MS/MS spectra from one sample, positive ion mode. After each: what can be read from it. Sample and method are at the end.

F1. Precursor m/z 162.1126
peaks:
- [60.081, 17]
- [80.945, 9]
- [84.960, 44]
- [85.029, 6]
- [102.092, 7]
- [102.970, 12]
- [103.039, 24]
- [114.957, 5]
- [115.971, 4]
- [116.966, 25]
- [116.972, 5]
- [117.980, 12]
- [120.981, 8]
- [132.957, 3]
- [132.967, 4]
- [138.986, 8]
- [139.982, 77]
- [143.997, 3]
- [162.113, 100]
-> Composition C7H16NO3+; not identified further. Some main peaks are unassigned, so the spectrum may be mixed. Retention time: 0.2 min.

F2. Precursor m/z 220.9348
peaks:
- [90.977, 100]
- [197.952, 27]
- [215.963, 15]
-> Likely inorganic or metal-containing ion. Confidence 0.65. Retention time: 0.2 min.

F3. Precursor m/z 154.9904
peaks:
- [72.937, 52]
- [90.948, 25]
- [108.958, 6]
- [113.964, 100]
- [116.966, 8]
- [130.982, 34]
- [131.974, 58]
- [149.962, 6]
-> Likely inorganic or metal-containing ion. Confidence 0.80. Retention time: 0.3 min.

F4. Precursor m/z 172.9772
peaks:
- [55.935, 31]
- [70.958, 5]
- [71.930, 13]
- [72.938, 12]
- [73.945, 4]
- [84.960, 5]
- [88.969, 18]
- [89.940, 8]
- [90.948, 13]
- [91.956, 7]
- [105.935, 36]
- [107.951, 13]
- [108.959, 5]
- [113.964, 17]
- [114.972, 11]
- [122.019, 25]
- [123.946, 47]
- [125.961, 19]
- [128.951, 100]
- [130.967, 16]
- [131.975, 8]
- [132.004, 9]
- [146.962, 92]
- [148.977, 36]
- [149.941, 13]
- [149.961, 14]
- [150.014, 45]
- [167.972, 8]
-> Likely inorganic or metal-containing ion. Confidence 0.80. Retention time: 0.3 min.

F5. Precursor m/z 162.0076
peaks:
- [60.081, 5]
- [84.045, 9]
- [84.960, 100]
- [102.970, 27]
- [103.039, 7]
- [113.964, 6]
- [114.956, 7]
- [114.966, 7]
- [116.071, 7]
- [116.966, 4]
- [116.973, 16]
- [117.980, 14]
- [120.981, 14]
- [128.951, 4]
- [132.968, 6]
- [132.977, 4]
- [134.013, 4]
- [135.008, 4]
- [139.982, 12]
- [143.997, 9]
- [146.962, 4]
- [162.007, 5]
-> Likely inorganic or metal-containing ion. Confidence 0.80. Retention time: 0.3 min.

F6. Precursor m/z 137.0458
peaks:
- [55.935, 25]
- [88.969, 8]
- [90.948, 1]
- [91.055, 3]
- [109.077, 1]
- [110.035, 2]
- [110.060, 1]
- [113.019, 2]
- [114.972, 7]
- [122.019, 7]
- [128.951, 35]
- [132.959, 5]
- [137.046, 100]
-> Composition C5H5N4O+; not identified further. This scan alone may not settle the call. Retention time: 0.3 min.

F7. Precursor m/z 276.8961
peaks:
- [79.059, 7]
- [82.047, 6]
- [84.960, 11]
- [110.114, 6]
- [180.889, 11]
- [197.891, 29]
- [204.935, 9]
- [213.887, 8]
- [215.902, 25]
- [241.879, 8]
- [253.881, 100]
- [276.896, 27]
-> Likely inorganic or metal-containing ion. Confidence 0.80. Retention time: 0.3 min.

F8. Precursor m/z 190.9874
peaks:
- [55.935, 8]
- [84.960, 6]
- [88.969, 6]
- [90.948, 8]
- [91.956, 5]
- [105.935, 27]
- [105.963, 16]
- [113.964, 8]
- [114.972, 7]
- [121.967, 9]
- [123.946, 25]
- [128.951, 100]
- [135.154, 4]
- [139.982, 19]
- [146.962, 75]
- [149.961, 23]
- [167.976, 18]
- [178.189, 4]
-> Likely inorganic or metal-containing ion. Confidence 0.80. Retention time: 0.3 min.

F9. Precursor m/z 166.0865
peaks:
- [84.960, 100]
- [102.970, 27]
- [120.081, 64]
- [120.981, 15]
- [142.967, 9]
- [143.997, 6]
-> Composition C9H12NO2+; not identified further. Some main peaks are unassigned, so the spectrum may be mixed. Retention time: 0.3 min.

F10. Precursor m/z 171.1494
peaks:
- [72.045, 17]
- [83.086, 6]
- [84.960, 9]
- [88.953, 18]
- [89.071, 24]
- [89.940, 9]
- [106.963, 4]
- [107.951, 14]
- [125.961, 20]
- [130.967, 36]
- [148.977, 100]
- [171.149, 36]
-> Ion formula probably C9H19N2O+. Some main peaks are unassigned, so the spectrum may be mixed. Retention time: 0.4 min.

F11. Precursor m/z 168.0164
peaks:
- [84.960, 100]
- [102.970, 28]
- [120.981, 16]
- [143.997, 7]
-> Likely inorganic or metal-containing ion. Confidence 0.80. Retention time: 0.4 min.

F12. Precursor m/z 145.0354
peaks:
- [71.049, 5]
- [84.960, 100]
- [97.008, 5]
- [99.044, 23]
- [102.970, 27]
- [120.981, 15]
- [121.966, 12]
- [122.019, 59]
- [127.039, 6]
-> Unassigned. Retention time: 0.4 min.

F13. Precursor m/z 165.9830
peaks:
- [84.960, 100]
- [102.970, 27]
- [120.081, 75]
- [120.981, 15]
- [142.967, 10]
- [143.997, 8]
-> Likely inorganic or metal-containing ion. This scan alone may not settle the call. Confidence 0.78. Retention time: 0.4 min.

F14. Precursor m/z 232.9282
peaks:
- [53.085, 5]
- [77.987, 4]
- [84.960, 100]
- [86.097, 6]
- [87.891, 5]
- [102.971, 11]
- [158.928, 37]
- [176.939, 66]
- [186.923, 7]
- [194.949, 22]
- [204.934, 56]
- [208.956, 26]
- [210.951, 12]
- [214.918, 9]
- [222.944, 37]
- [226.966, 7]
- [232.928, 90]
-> Likely inorganic or metal-containing ion. Confidence 0.80. Retention time: 0.4 min.

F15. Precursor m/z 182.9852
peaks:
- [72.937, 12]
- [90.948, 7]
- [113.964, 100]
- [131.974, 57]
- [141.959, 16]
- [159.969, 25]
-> Likely inorganic or metal-containing ion. Confidence 0.80. Retention time: 0.4 min.

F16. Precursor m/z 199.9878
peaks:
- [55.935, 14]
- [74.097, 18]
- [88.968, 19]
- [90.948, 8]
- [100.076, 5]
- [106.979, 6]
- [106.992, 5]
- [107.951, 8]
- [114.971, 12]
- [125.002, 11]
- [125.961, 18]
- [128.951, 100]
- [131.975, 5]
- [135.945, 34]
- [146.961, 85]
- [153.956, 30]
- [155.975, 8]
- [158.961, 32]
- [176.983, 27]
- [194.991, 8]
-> Likely inorganic or metal-containing ion. Confidence 0.80. Retention time: 0.5 min.

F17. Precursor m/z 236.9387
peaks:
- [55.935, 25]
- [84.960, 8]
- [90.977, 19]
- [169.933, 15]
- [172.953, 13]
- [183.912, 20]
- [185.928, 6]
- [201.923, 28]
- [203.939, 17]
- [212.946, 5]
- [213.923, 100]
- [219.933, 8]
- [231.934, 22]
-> Likely inorganic or metal-containing ion. Confidence 0.80. Retention time: 0.5 min.

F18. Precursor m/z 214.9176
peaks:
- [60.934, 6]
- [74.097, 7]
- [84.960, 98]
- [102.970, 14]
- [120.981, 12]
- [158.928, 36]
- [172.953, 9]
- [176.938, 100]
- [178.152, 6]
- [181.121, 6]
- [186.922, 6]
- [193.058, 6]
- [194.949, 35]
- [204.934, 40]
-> Likely inorganic or metal-containing ion. Confidence 0.80. Retention time: 0.5 min.

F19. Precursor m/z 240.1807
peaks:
- [78.997, 7]
- [84.960, 15]
- [89.060, 100, "C4H9O2+"]
- [100.039, 9]
- [133.086, 28]
- [138.831, 7]
- [193.859, 9]
- [194.944, 33]
- [195.122, 48, "C8H19O5+ (loss of C2H7N)"]
- [217.959, 13]
- [234.962, 15]
-> C10H26NO5+; most likely C10H22O5 as [M+NH4]+. No structure assigned. Confidence 0.76. Retention time: 0.5 min.
Possible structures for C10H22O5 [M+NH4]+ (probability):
  3,6,9,12-Tetraoxatetradecan-1-ol, CCOCCOCCOCCOCCO: 0.46
  other: 0.54
